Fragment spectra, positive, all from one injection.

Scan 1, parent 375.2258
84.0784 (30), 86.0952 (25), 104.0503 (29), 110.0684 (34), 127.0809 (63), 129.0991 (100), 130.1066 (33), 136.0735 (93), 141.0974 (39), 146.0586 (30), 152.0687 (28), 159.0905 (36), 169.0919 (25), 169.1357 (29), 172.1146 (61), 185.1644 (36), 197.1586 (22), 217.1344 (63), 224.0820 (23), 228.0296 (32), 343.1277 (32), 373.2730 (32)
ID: By mass alone: 104.0503 C7H6N+, 86.0952 C5H12N+. Formula: undetermined. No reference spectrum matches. Eluted at 302 s.

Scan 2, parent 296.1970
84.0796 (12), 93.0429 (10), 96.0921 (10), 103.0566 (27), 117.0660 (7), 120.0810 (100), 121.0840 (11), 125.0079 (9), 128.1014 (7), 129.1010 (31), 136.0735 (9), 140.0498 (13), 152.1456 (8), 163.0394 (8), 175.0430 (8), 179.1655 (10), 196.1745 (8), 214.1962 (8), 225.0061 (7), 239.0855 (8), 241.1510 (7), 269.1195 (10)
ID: Best ion formula, uncertain: C15H26N3O3+. Estimated probability 0.83. Eluted at 295 s.
Fragment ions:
- 84.0796 C5H10N+
- 117.0660 C4H9N2O2+
- 140.0498 C10H6N+

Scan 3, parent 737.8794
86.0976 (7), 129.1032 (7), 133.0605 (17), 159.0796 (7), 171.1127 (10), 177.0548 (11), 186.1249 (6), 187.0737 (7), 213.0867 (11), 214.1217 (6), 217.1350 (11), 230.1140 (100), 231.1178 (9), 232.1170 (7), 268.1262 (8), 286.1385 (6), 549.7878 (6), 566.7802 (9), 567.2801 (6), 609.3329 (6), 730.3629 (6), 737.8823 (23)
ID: By mass alone: 86.0976 C5H12N+. Formula: undetermined. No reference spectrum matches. Eluted at 289 s.

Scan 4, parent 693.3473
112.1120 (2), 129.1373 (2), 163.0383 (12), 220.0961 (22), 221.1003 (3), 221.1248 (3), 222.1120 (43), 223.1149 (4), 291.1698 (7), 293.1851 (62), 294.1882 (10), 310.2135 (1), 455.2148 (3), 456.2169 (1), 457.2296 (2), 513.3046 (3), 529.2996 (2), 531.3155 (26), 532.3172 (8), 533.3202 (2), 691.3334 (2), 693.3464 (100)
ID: Likely O=C(C=Cc1ccc(O)c(O)c1)NCCCN(CCCCNCCCNC(=O)CCc1ccc(O)c(O)c1)C(=O)CCc1ccc(O)c(O)c1 (C37H48N4O9, [M+H]+). Likely class: Phenols. Estimated probability 0.74. Eluted at 298 s.
Structure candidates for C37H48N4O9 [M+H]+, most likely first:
- O=C(C=Cc1ccc(O)c(O)c1)NCCCN(CCCCNCCCNC(=O)CCc1ccc(O)c(O)c1)C(=O)CCc1ccc(O)c(O)c1: 74%
- none of these: 26%
Fragment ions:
- 163.0383 C9H7O3+ caffeoyl acylium
- 220.0961 C12H14NO3+
- 221.1248 C7H17N4O4+
- 222.1120 C12H16NO3+
- 291.1698 C16H23N2O3+
- 293.1851 C16H25N2O3+ (*CCCCNCCCNC(=O)CCc1ccc(O)c(O)c1)
- 693.3464 precursor

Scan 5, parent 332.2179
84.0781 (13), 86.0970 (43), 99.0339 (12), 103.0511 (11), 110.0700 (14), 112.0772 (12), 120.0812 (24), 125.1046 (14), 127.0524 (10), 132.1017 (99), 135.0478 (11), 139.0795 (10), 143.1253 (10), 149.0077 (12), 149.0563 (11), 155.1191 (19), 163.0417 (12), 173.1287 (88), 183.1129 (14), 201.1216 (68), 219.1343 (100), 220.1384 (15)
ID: Best ion formula, uncertain: C15H30N3O5+. Estimated probability 0.82. Eluted at 287 s.
Structure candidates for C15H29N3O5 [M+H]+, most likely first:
- Ser-Leu-Leu, CC(C)CC(NC(=O)C(CC(C)C)NC(=O)C(N)CO)C(=O)O: 12%
- Ser-Ile-Ile, CCC(C)C(NC(=O)C(NC(=O)C(N)CO)C(C)CC)C(=O)O: 11%
- Ile-Ser-Ile, CCC(C)C(N)C(=O)NC(CO)C(=O)NC(C(=O)O)C(C)CC: 9%
- Ser-Ile-Leu, CCC(C)C(NC(=O)C(N)CO)C(=O)NC(CC(C)C)C(=O)O: 8%
- Ser-Leu-Ile, CCC(C)C(NC(=O)C(CC(C)C)NC(=O)C(N)CO)C(=O)O: 5%
- none of these: 55%
Fragment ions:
- 86.0970 C5H12N+
- 103.0511 C3H7N2O2+
- 110.0700 C5H8N3+
- 132.1017 C6H14NO2+
- 149.0563 C4H9N2O4+
- 155.1191 C8H15N2O+
- 173.1287 C8H17N2O2+
- 183.1129 C9H15N2O2+
- 219.1343 C9H19N2O4+

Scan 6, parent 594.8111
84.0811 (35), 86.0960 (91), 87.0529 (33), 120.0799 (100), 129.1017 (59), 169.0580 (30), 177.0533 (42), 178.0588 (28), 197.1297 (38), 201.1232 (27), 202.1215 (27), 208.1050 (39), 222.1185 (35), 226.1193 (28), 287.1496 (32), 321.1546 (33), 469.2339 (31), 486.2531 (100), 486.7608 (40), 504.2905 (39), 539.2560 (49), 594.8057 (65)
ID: By mass alone: 86.0960 C5H12N+, 84.0811 C5H10N+. Formula: undetermined. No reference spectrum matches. Eluted at 304 s.

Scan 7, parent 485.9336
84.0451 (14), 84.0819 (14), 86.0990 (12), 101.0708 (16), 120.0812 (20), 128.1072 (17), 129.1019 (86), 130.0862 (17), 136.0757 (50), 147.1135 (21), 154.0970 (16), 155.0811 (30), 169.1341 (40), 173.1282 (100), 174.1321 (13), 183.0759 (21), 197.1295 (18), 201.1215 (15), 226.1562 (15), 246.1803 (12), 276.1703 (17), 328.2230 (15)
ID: By mass alone: 101.0708 C4H9N2O+, 84.0819 C5H10N+, 84.0451 C4H6NO+. Formula: undetermined. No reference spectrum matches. Eluted at 291 s.

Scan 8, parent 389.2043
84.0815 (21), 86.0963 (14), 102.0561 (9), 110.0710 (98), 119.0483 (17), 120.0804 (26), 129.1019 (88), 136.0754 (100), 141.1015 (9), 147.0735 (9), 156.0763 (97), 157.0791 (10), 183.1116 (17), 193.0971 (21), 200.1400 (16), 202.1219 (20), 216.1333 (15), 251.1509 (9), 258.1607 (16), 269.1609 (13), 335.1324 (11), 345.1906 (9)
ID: Best ion formula, uncertain: C16H29N4O7+. This spectrum alone may not be enough to confirm it. Estimated probability 0.60. Eluted at 291 s.
Fragment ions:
- 84.0815 C5H10N+
- 86.0963 C5H12N+
- 102.0561 C4H8NO2+
- 110.0710 C5H8N3+
- 119.0483 C8H7O+
- 136.0754 C8H10NO+
- 141.1015 C7H13N2O+
- 156.0763 C6H10N3O2+
- 183.1116 C9H15N2O2+
- 193.0971 C10H13N2O2+
- 200.1400 C9H18N3O2+
- 202.1219 C13H16NO+
- 216.1333 C9H18N3O3+
- 251.1509 C12H19N4O2+
- 258.1607 C15H20N3O+

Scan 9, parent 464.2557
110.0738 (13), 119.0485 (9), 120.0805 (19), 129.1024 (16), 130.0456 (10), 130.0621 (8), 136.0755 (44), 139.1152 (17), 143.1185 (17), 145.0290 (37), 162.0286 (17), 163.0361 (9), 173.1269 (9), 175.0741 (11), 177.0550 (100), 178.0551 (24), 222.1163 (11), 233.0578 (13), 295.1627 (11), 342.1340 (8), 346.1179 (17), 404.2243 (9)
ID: By mass alone: 143.1185 C7H15N2O+. Formula: undetermined. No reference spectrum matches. Eluted at 292 s.

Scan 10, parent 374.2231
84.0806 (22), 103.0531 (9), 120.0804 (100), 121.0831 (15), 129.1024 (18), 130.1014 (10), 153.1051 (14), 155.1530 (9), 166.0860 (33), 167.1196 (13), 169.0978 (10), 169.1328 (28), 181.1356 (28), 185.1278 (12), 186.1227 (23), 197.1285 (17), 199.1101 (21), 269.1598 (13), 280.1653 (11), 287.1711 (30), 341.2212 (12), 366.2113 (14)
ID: By mass alone: 155.1530 C9H19N2+, 84.0806 C5H10N+. Formula: undetermined. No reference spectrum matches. Eluted at 289 s.

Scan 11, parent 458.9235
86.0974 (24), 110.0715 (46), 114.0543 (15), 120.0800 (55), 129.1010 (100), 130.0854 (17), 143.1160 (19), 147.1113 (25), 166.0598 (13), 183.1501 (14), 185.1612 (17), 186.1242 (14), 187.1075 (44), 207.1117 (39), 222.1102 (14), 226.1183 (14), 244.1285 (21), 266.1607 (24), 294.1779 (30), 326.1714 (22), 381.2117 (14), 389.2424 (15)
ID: By mass alone: 86.0974 C5H12N+. Formula: undetermined. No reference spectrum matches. Eluted at 300 s.

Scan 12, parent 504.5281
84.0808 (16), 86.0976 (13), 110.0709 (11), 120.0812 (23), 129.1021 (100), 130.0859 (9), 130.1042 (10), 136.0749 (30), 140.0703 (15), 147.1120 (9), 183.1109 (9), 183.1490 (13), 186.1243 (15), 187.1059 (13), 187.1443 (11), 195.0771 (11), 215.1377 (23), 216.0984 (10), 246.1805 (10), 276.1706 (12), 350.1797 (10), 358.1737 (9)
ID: By mass alone: 147.1120 C6H15N2O2+, 86.0976 C5H12N+, 84.0808 C5H10N+. Formula: undetermined. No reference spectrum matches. Eluted at 295 s.

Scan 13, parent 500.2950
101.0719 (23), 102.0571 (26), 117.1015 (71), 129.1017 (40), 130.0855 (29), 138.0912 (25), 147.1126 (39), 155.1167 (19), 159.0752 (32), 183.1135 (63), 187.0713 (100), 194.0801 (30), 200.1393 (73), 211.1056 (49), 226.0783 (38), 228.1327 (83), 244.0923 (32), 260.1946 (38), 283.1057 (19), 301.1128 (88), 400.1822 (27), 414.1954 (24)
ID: By mass alone: 117.1015 C5H13N2O+, 101.0719 C4H9N2O+. Formula: undetermined. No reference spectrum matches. Eluted at 288 s.

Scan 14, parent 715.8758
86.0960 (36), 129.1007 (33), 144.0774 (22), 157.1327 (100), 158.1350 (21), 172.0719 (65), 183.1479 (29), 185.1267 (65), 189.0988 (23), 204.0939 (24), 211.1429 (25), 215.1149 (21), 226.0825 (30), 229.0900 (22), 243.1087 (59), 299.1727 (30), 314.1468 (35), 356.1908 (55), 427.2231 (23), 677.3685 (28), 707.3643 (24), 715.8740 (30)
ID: By mass alone: 86.0960 C5H12N+. Formula: undetermined. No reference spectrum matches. Eluted at 298 s.

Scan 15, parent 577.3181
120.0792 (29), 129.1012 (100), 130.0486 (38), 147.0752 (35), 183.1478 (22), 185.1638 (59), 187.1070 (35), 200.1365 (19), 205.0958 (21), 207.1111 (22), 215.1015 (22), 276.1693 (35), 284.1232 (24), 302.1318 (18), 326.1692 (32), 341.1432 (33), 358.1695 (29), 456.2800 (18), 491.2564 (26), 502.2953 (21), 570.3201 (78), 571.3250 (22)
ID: By mass alone: 147.0752 C5H11N2O3+. Formula: undetermined. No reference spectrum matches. Eluted at 299 s.

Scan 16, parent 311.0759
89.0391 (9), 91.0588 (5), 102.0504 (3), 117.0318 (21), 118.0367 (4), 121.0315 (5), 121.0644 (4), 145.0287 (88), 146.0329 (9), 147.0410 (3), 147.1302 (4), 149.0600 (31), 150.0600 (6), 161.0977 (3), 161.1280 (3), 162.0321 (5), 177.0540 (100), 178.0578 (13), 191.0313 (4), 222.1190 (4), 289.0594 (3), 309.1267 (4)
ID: [M+H]+ of C14H14O8; a weak lead is feruloyl malate, COc1cc(C=CC(=O)OC(CC(=O)O)C(=O)O)ccc1O or something close to it. A better scan would help confirm this. Estimated probability 0.53. Eluted at 306 s.
Structure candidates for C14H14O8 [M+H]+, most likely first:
- feruloyl malate, COc1cc(C=CC(=O)OC(CC(=O)O)C(=O)O)ccc1O: 19%
- COc1cc(C=CC(=O)OC(=O)C(O)CC(=O)O)ccc1O: 3%
- none of these: 78%
Fragment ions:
- 89.0391 C7H5+
- 121.0644 C8H9O+
- 145.0287 C9H5O2+
- 149.0600 C9H9O2+
- 177.0540 C10H9O3+

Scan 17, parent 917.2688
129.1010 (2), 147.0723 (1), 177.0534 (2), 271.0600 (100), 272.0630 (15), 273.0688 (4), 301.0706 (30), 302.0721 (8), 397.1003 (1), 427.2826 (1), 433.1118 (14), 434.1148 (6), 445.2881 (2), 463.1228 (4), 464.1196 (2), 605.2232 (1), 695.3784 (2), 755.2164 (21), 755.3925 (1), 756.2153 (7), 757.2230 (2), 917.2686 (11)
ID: Ion C43H49O22+, likely [M]+ of C43H49O22; structure open. Likely class: Flavonoids. Estimated probability 0.85. Eluted at 304 s.
Structure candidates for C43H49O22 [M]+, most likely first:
- Pelargonidin 3-(4'''-feruloylrutinoside)-5-glucoside, COc1cc(C=CC(=O)OC2C(C)OC(OCC3OC(Oc4cc5c(OC6OC(CO)C(O)C(O)C6O)cc(O)cc5[o+]c4-c4ccc(O)cc4)C(O)C(O)C3O)C(O)C2O)ccc1O: 27%
- none of these: 73%
Fragment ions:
- 271.0600 C15H11O5+
- 301.0706 C16H13O6+
- 433.1118 C21H21O10+
- 755.2164 C37H39O17+
- 917.2686 precursor

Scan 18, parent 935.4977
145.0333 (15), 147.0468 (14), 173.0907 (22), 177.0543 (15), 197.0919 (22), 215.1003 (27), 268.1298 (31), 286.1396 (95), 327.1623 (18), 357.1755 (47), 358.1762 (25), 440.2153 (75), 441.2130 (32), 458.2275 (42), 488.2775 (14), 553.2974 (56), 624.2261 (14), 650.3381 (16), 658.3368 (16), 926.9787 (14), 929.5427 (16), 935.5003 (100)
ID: Best ion formula, uncertain: C47H76NaO17+. Estimated probability 0.53. Eluted at 304 s.
Fragment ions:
- 177.0543 C10H9O3+
- 327.1623 C13H27O9+
- 357.1755 C14H29O10+
- 441.2130 C22H33O9+
- 935.5003 precursor

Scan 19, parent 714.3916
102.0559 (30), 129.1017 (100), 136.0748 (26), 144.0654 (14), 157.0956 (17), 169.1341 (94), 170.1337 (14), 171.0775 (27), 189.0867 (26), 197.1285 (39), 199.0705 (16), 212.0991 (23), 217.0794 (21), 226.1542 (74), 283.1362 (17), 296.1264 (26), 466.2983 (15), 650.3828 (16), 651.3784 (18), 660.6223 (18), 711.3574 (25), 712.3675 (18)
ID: By mass alone: 169.1341 C9H17N2O+, 144.0654 C6H10NO3+, 102.0559 C4H8NO2+. Formula: undetermined. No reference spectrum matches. Eluted at 291 s.

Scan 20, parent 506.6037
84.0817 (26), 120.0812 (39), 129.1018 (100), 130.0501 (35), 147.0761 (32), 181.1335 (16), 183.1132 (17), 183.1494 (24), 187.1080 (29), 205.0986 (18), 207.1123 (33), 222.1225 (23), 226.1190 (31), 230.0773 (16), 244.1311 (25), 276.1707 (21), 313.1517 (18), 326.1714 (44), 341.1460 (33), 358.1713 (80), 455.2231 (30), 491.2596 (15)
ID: By mass alone: 130.0501 C5H8NO3+, 84.0817 C5H10N+. Formula: undetermined. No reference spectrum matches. Eluted at 292 s.

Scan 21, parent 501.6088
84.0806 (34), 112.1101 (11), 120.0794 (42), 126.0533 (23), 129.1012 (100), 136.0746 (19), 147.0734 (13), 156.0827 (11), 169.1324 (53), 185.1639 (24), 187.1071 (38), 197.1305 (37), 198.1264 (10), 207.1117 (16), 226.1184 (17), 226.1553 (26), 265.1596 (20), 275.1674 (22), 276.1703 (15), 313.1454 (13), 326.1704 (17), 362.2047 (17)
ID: By mass alone: 84.0806 C5H10N+. Formula: undetermined. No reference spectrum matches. Eluted at 296 s.

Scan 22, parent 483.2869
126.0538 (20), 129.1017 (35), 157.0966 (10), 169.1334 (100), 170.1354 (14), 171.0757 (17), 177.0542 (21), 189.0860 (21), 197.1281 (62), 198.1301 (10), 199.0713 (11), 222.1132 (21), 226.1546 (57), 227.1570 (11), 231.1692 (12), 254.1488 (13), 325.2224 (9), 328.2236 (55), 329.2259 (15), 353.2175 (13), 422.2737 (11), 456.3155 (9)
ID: Formula: undetermined. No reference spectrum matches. Eluted at 289 s.

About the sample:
Organism: Solanum tuberosum
Mass spectrometer: maXis Impact
Flesh color: White
Material: potato tuber
Strain: Russet Burbank
Treatment: Microwaved
Method: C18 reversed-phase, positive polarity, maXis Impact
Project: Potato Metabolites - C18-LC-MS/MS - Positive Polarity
Keywords: Potato metabolites
